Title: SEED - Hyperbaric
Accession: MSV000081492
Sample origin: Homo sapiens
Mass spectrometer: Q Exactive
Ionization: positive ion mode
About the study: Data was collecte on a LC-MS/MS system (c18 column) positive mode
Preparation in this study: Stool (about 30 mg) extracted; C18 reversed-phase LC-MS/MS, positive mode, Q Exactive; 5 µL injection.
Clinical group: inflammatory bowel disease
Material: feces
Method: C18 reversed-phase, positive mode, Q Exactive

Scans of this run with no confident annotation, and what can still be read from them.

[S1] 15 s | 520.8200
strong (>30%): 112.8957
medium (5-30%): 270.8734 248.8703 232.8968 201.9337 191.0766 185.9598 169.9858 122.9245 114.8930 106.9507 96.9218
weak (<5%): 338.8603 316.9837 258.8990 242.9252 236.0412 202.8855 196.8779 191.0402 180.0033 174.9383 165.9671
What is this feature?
Likely inorganic or metal-containing ion. Confidence 0.80.

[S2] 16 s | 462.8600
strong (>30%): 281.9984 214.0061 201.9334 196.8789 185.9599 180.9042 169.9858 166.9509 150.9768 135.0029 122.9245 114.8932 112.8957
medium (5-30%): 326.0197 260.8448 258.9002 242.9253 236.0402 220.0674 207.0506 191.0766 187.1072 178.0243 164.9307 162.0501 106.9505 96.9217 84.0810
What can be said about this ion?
Low-mass fragments fit 84.0810 C5H10N+.

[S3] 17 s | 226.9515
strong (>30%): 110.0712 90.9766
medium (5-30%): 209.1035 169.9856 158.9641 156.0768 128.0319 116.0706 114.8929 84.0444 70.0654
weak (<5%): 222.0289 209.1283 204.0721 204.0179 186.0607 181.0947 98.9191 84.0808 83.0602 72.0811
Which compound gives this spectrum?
Unknown.

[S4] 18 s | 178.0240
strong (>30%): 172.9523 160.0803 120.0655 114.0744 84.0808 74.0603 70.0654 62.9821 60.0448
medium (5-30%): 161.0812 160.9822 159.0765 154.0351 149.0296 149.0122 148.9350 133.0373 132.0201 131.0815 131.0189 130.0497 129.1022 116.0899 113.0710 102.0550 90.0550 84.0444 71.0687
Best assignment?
Not annotated.

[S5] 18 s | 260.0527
strong (>30%): 147.1127 135.0027 130.0862 [C6H12NO2+ loss of H3O6P] 129.1021 86.0965 [C5H12N+ loss of CH3O8P] 84.0809 [C5H10N+ loss of CH5O8P]
medium (5-30%): 260.0524 [precursor] 242.1864 232.0609 174.9913 173.0923 172.1080 148.0343 147.0763 143.1178 142.9482 130.0499 [C5H8NO3+ loss of CH7O5P] 128.0318 126.0913 116.0704 [C5H10NO2+ loss of CH5O6P] 114.0661 112.1120 105.1103 104.1068 [C5H14NO+ loss of CHO7P] 88.0395 [C3H6NO2+ loss of C3H9O6P] 84.0445 [C4H6NO+ loss of C2H9O7P] 72.0810 [C4H10N+ loss of C2H5O8P] 70.0654 [C4H8N+ loss of C2H7O8P]
What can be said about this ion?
Ion formula probably C6H15NO8P+. The call may need more than this one scan. Confidence 0.64.
Ranked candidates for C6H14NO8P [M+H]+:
- glycero-3-phosphoserine, NC(COP(=O)(O)OCC(O)CO)C(=O)O (0.39)
- other (0.61)

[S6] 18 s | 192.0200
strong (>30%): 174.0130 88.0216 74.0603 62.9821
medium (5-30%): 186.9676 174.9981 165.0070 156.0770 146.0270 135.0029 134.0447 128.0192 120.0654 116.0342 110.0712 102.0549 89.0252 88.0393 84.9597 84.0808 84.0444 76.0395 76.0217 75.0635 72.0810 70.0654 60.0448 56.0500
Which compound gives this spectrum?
Low-mass fragments fit 116.0342 C4H6NO3+.

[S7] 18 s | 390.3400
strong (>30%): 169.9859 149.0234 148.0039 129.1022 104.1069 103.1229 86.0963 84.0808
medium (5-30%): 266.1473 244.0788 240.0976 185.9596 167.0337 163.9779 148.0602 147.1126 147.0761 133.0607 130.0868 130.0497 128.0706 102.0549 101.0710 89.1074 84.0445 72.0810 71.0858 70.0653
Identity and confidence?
Low-mass fragments fit 147.1126 C6H15N2O2+, 147.0761 C5H11N2O3+, 130.0868 C6H12NO2+, 130.0497 C5H8NO3+, 129.1022 C6H13N2O+, 128.0706 C6H10NO2+, 104.1069 C5H14NO+, 103.1229 C5H15N2+, 102.0549 C4H8NO2+, 101.0710 C4H9N2O+, 89.1074 C4H13N2+, 86.0963 C5H12N+, 84.0808 C5H10N+, 84.0445 C4H6NO+, 72.0810 C4H10N+, 71.0858 C5H11+, 70.0653 C4H8N+.

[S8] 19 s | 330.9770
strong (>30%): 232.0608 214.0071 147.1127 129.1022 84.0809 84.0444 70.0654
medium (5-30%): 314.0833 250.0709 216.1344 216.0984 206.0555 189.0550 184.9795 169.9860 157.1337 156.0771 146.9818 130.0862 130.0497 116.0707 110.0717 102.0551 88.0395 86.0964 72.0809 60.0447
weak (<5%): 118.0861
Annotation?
Low-mass fragments fit 130.0862 C6H12NO2+, 130.0497 C5H8NO3+, 129.1022 C6H13N2O+, 116.0707 C5H10NO2+, 102.0551 C4H8NO2+, 88.0395 C3H6NO2+, 86.0964 C5H12N+, 84.0809 C5H10N+, 84.0444 C4H6NO+, 72.0809 C4H10N+, 70.0654 C4H8N+, 60.0447 C2H6NO+.
